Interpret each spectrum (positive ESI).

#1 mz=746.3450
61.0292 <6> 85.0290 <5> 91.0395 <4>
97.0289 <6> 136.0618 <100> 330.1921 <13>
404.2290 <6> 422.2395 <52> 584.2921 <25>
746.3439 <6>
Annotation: Precursor loses C6H10O5 to 584.2921, C12H20O10 to 422.2395. By mass alone: 136.0618 C5H6N5+, 97.0289 C5H5O2+, 85.0290 C4H5O2+. Collision energy 27.5.

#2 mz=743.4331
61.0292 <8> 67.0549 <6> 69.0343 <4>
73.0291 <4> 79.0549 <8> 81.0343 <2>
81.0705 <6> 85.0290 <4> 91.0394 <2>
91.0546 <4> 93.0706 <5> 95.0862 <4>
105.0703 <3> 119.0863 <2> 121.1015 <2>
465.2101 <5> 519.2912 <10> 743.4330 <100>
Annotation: By mass alone: 121.1015 C9H13+, 105.0703 C8H9+, 91.0546 C7H7+, 91.0394 C3H7O3+, 85.0290 C4H5O2+. Collision energy 27.5.

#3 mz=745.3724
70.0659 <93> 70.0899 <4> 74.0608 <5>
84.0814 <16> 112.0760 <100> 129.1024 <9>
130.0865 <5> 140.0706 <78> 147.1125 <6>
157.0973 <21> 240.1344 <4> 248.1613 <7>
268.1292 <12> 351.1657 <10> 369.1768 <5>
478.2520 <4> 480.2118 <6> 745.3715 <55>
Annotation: By mass alone: 157.0973 C7H13N2O2+, 147.1125 C6H15N2O2+, 140.0706 C7H10NO2+, 130.0865 C6H12NO2+, 129.1024 C6H13N2O+, 112.0760 C6H10NO+. Collision energy 27.5.

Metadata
Species named by the depositors: Albizia julibrissin
Mass spectrometer: Q Exactive
Data set: Reference metabolome of Albizia julibrissin, several tissues, redundant spectra removed
